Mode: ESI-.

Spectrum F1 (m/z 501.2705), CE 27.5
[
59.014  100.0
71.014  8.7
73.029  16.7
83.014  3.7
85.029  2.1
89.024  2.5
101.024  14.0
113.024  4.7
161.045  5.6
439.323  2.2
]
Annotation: Tentative formulas, best first: C25H41O10- (score 0.65, explains 93%); C26H37N4O6- (score 0.10, explains 93%). Under C25H41O10-: assigned ions: 161.045 C6H9O5-, 113.024 C5H5O3-, 101.024 C4H5O3-, 73.029 C3H5O2-, 71.014 C3H3O2-, 59.014 C2H3O2-.

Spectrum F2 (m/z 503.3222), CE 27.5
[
55.019  10.4 = C3H3O-
57.034  6.7 = C3H5O-
59.014  37.9 = C2H3O2-
71.014  45.0 = C3H3O2-
72.993  2.2 = C2HO3-
73.029  17.6 = C3H5O2-
83.014  13.9 = C4H3O2-
85.029  37.0 = C4H5O2-
85.066  1.8 = C5H9O-
85.993  1.1
86.001  1.9
87.009  2.7 = C3H3O3-
89.024  1.9 = C3H5O3-
92.109  3.1
93.035  1.4
95.014  2.5 = C5H3O2-
97.030  1.2
97.066  1.4
99.009  7.1 = C4H3O3-
101.024  31.3 = C4H5O3-
111.009  3.5 = C5H3O3-
113.024  13.5 = C5H5O3-
129.020  1.4
159.030  1.8 = C6H7O5-
161.045  5.7 = C6H9O5-
191.056  22.2 = C7H11O6-
193.865  1.2
213.186  2.2 = C13H25O2-
279.126  1.3
293.249  1.4
305.248  1.7
341.271  10.1 = C20H37O4- loss of C6H10O5
444.150  1.3
467.302  6.7 = C26H43O7- loss of 2 H2O
473.315  2.3
503.323  100.0 = C26H47O9- precursor
]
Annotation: Likely formula C26H48O9 ([M-H]-, ion C26H47O9-). Estimated probability 0.87.

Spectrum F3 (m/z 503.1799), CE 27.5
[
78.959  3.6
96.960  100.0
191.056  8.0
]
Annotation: Tentative formulas, best first: C19H35O13S- (score 0.20, explains 90%).

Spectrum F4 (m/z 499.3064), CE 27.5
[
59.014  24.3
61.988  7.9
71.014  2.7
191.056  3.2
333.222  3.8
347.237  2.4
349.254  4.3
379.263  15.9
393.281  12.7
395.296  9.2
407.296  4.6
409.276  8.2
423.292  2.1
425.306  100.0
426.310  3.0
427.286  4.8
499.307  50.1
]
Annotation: Tentative formulas, best first: C30H43O6- (score 0.69, explains 86%). Top candidate: [M-H]- of C30H44O6. Under C30H43O6-: fragments: 427.286 C27H39O4-, 425.306 C28H41O3-, 409.276 C27H37O3-, 407.296 C28H39O2-, 395.296 C27H39O2-, 393.281 C27H37O2-, 379.263 C26H35O2-, 349.254 C25H33O-, 59.014 C2H3O2-. Precursor loses C2H2O3 to 425.306.

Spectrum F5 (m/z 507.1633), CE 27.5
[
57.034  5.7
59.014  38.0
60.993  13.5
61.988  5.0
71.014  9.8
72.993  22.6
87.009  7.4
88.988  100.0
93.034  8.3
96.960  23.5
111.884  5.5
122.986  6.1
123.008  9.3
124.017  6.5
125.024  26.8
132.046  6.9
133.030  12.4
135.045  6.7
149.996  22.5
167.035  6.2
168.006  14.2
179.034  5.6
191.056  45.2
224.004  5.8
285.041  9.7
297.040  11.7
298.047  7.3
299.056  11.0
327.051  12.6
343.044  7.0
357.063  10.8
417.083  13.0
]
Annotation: Tentative formulas, best first: C28H27O9- (score 0.21, explains 86%). By mass alone: 125.024 C6H5O3-, 93.034 C6H5O-, 87.009 C3H3O3-, 72.993 C2HO3-, 71.014 C3H3O2-, 59.014 C2H3O2-, 57.034 C3H5O-.

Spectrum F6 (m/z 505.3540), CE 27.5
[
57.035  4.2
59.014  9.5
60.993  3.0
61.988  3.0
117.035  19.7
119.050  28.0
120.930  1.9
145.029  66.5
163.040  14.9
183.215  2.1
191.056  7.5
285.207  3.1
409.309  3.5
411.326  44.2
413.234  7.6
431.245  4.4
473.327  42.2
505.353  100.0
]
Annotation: Tentative formulas, best first: C30H49O6- (score 0.45, explains 80%). Precursor loses CH4O to 473.327. By mass alone: 59.014 C2H3O2-, 57.035 C3H5O-.

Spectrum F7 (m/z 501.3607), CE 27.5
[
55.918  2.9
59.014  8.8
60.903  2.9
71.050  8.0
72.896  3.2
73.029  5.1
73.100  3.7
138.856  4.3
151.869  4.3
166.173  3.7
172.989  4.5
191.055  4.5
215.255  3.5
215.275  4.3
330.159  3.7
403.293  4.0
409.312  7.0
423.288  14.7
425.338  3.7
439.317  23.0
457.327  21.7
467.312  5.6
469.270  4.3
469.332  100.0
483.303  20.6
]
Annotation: By mass alone: 73.029 C3H5O2-, 71.050 C4H7O-, 59.014 C2H3O2-.

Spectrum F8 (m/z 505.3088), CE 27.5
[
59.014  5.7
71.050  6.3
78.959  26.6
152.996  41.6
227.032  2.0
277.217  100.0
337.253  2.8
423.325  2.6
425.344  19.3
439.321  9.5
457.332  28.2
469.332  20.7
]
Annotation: Tentative formulas, best first: C29H46O5P- (score 0.14, explains 79%). Precursor loses HCl to 469.332, HPO3 to 425.344. By mass alone: 71.050 C4H7O-, 59.014 C2H3O2-.

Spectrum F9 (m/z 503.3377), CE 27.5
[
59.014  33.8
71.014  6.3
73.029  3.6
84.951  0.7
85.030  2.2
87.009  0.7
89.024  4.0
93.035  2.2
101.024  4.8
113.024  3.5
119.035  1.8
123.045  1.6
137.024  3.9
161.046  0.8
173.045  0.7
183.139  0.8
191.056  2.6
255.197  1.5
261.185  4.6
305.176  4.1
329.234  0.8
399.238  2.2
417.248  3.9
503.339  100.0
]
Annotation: Tentative formulas, best first: C30H47O6- (score 0.73, explains 91%). Under C30H47O6-: assigned ions: 305.176 C18H25O4-, 261.185 C17H25O2-, 255.197 C15H27O3-, 191.056 C7H11O6-, 137.024 C7H5O3-, 123.045 C7H7O2-, 119.035 C4H7O4-, 113.024 C5H5O3-, 101.024 C4H5O3-, 93.035 C6H5O-, 89.024 C3H5O3-, 85.030 C4H5O2-, 73.029 C3H5O2-, 71.014 C3H3O2-, 59.014 C2H3O2-.

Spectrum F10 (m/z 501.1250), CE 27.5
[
59.014  39.0 = C2H3O2-
71.014  37.8 = C3H3O2-
75.009  4.8 = C2H3O3-
83.014  5.9 = C4H3O2-
85.030  26.2 = C4H5O2-
87.009  24.7 = C3H3O3-
89.025  19.4 = C3H5O3-
93.035  20.2 = C6H5O-
96.960  60.0
99.009  7.4 = C4H3O3-
113.024  18.1 = C5H5O3-
115.004  18.8 = C4H3O4-
116.928  18.1
119.050  36.1 = C8H7O-
127.003  4.9 = C5H3O4-
133.029  15.9 = C8H5O2-
143.051  7.1 = C10H7O-
147.030  7.9 = C5H7O5-
147.045  6.8 = C9H7O2-
149.061  30.7 = C9H9O2-
159.045  6.8 = C10H7O2-
161.061  7.4 = C10H9O2-
163.040  20.5 = C9H7O3-
175.025  24.9 = C6H7O6-
177.056  34.0 = C10H9O3-
185.060  5.6 = C12H9O2-
187.040  8.3 = C11H7O3-
189.056  8.3 = C11H9O3-
191.056  100.0 = C7H11O6-
205.051  69.3 = C11H9O4-
217.051  9.4 = C12H9O4-
221.045  37.2 = C11H9O5-
277.072  18.1 = C14H13O6-
321.062  19.7 = C15H13O8- loss of C6H12O6
339.074  4.8
501.127  22.9 = C21H25O14- precursor
]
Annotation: Tentative composition C21H25O14-. Estimated probability 0.57.

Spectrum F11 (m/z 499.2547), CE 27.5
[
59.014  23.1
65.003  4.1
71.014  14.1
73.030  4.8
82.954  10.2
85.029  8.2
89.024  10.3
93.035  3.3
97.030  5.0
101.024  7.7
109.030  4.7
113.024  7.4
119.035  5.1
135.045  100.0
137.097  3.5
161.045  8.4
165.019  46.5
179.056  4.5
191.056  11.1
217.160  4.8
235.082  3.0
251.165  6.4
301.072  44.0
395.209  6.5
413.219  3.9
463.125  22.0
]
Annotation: Tentative formulas, best first: C26H35N4O6- (score 0.26, explains 89%). By mass alone: 161.045 C6H9O5-, 119.035 C4H7O4-, 113.024 C5H5O3-, 101.024 C4H5O3-, 89.024 C3H5O3-, 85.029 C4H5O2-, 71.014 C3H3O2-, 59.014 C2H3O2-.

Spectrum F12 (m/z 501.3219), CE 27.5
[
59.014  21.6 = C2H3O2-
71.014  3.0
82.954  9.4
101.024  2.3
113.024  2.3
137.024  100.0 = C7H5O3-
138.028  2.7
145.029  3.4
191.055  5.8 = C7H11O6-
411.291  2.3
425.306  7.4 = C28H41O3- loss of C2H4O3
457.332  9.3 = C29H45O4- loss of CO2
459.312  3.8
465.177  3.3
501.323  33.9 = C30H45O6- precursor
]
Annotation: Tentative composition C30H45O6-. Estimated probability 0.87.

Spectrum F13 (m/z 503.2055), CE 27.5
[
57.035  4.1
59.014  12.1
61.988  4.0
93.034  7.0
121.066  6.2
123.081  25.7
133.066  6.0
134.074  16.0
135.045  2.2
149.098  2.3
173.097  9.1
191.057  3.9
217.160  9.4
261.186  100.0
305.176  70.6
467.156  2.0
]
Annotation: Tentative formulas, best first: C30H31O7- (score 0.46, explains 92%); C23H36O10P- (score 0.30, explains 94%); C22H35N2O9S- (score 0.16, explains 96%). By mass alone: 123.081 C8H11O-, 121.066 C8H9O-, 93.034 C6H5O-, 59.014 C2H3O2-.

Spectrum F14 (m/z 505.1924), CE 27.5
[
57.034  1.3 = C3H5O-
59.014  4.7 = C2H3O2-
68.998  4.3 = C3HO2-
69.034  1.6 = C4H5O-
71.014  7.5 = C3H3O2-
73.030  2.6 = C3H5O2-
83.014  1.3 = C4H3O2-
85.029  6.9 = C4H5O2-
87.009  4.4 = C3H3O3-
92.109  1.4
93.034  3.1 = C6H5O-
96.960  1.3
99.009  4.5 = C4H3O3-
101.024  2.8 = C4H5O3-
102.986  1.6
109.030  6.8 = C6H5O2-
111.009  2.8 = C5H3O3-
113.024  4.5 = C5H5O3-
113.996  19.4 = C4H2O4-•
115.004  7.0 = C4H3O4-
127.003  3.8 = C5H3O4-
134.037  1.3
135.045  3.8 = C8H7O2-
157.014  4.0 = C6H5O5-
161.024  2.6 = C9H5O3-
174.017  18.2 = C6H6O6-•
185.118  23.6 = C10H17O3-
191.056  18.8 = C7H11O6-
199.134  1.7 = C11H19O3-
255.102  3.7 = C16H15O3-
271.025  2.5
283.049  1.2
300.027  3.1
445.172  9.2 = C20H29O11- loss of C2H4O2
463.092  1.3
505.193  100.0 = C22H33O13- precursor
]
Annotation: Tentative composition C22H33O13-. Estimated probability 0.85.

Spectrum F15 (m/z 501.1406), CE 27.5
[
59.014  5.0 = C2H3O2-
67.019  2.1
71.014  4.0 = C3H3O2-
85.029  12.7 = C4H5O2-
87.009  7.2 = C3H3O3-
93.034  18.3 = C6H5O-
96.960  3.9
109.029  2.2
111.045  2.2
119.050  7.6 = C8H7O-
127.040  3.3
143.050  5.3 = C10H7O-
152.012  2.1
163.040  3.1
167.034  2.5
173.045  5.6 = C7H9O5-
191.056  100.0 = C7H11O6-
192.060  2.0
193.050  2.3
211.076  2.0
223.077  2.3
237.092  2.6
265.087  7.4 = C17H13O3-
309.077  3.3
327.087  18.4 = C18H15O6- loss of C7H10O5
501.141  16.6 = C25H25O11- precursor
]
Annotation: Likely formula C25H26O11 ([M-H]-, ion C25H25O11-). Estimated probability 0.89.
Ranked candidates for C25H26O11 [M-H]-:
- 15% O=C(O)C1C(c2ccc(O)cc2)C(C(=O)OC2CC(O)(C(=O)O)CC(O)C2O)C1c1ccc(O)cc1 (in silico)
- 85% none of these

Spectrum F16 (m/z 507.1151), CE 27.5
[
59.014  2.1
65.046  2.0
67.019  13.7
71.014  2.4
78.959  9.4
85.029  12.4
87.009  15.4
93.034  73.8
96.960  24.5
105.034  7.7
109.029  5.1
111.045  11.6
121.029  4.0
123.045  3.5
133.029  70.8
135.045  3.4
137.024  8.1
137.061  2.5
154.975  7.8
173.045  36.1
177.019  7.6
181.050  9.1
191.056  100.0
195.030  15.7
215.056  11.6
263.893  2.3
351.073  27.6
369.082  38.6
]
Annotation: Tentative formulas, best first: C23H23O13- (score 0.48, explains 88%). By mass alone: 173.045 C7H9O5-, 111.045 C6H7O2-, 109.029 C6H5O2-, 93.034 C6H5O-, 87.009 C3H3O3-, 85.029 C4H5O2-, 67.019 C4H3O-.

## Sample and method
Organism listed for the study: Nerium oleander
Instrument: Q Exactive
Dataset: Reference metabolome of Nerium oleander, several tissues, redundant spectra removed
